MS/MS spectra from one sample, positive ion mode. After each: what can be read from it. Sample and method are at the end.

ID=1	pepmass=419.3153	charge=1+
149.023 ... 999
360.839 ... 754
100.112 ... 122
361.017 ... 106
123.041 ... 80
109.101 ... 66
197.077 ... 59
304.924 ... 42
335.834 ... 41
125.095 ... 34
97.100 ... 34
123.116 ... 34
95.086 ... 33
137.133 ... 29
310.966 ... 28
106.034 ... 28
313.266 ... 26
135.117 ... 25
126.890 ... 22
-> Tentatively Diisononyl phthalate, CC(C)CCCCCCOC(=O)c1ccccc1C(=O)OCCCCCCC(C)C or a related isomer (C26H42O4, [M+H]+). RT 82.5 min.
Peak assignments: 109.101 = C8H13+; 149.023 = C8H5O3+
Candidates for C26H42O4 [M+H]+, with the chance of each: Diisononyl phthalate, CC(C)CCCCCCOC(=O)c1ccccc1C(=O)OCCCCCCC(C)C, p=50%; not listed, p=50%

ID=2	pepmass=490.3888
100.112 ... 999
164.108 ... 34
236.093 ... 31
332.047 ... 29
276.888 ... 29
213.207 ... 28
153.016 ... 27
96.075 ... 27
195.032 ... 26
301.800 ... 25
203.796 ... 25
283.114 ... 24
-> Ion formula probably C30H52NO4+. RT 82.2 min.
Peak assignments: 100.112 = C6H14N+

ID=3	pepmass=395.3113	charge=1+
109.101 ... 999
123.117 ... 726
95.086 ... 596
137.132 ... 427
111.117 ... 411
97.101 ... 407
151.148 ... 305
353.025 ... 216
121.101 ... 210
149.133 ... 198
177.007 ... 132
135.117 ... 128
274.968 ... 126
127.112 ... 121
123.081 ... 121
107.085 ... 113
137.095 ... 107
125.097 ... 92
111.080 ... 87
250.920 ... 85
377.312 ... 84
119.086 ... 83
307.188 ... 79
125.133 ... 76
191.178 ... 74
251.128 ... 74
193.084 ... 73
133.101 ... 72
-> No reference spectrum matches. Formula candidates: C19H43N2O6+ 0.11. By mass alone: 151.148 C11H19+, 149.133 C11H17+, 137.132 C10H17+, 135.117 C10H15+, 133.101 C10H13+, 127.112 C8H15O+, 125.133 C9H17+, 125.097 C8H13O+, 123.117 C9H15+, 123.081 C8H11O+, 121.101 C9H13+, 119.086 C9H11+, 111.117 C8H15+, 109.101 C8H13+, 107.085 C8H11+, 97.101 C7H13+, 95.086 C7H11+. RT 82.1 min.

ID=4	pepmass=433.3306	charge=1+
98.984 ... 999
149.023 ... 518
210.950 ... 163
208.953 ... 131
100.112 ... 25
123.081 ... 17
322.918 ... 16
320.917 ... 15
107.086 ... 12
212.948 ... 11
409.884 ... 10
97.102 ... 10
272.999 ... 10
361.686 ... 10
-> Ion formula probably C27H45O4+. Much of the strong signal is not assigned to this ion. RT 82.4 min.

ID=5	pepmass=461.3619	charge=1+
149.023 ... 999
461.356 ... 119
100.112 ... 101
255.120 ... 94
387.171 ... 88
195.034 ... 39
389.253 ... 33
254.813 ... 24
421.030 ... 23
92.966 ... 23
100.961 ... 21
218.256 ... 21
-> C29H49O4+; most likely C29H48O4 as [M+H]+. No structure assigned. RT 82.4 min.
Peak assignments: 149.023 = C8H5O3+
Candidates for C29H48O4 [M+H]+, with the chance of each: 1-O-decyl 2-O-undecyl benzene-1,2-dicarboxylate, CCCCCCCCCCCOC(=O)c1ccccc1C(=O)OCCCCCCCCCC, p=16%; 2-henicosoxycarbonylbenzoic acid, CCCCCCCCCCCCCCCCCCCCCOC(=O)c1ccccc1C(=O)O, p=10%; 2-O-heptan-2-yl 1-O-tetradecyl benzene-1,2-dicarboxylate, CCCCCCCCCCCCCCOC(=O)c1ccccc1C(=O)OC(C)CCCCC, p=3%; not listed, p=71%

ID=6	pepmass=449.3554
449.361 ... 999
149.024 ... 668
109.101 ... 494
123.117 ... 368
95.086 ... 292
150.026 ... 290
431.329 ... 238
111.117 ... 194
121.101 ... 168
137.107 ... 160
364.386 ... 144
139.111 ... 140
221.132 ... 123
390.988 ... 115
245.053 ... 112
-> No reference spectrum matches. No formula scored well. By mass alone: 123.117 C9H15+, 121.101 C9H13+, 111.117 C8H15+, 109.101 C8H13+, 95.086 C7H11+. RT 82.6 min.

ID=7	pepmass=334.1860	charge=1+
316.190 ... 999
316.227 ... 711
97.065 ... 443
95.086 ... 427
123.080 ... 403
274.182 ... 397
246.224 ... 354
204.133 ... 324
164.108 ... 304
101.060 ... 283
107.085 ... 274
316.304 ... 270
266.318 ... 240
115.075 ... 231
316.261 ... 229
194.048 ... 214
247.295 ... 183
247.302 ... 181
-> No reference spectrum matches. No formula scored well. By mass alone: 123.080 C8H11O+, 107.085 C8H11+, 101.060 C5H9O2+, 97.065 C6H9O+, 95.086 C7H11+. RT 82.0 min.

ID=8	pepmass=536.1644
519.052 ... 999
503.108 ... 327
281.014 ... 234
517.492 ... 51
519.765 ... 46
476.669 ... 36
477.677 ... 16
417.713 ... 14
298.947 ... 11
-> Reads as siloxane background ion. This scan alone may not settle the call. RT 82.3 min.

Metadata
Species: Mus musculus
Mass spectrometer: LTQ Orbitrap Velos Pro
This injection: method: lipidomics LC-MS/MS positive mode, LTQ Orbitrap Velos Pro; time: 4 days; material: lung
Project: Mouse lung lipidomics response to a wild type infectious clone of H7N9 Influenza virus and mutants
Tags: omics, lipidomics, H7N9
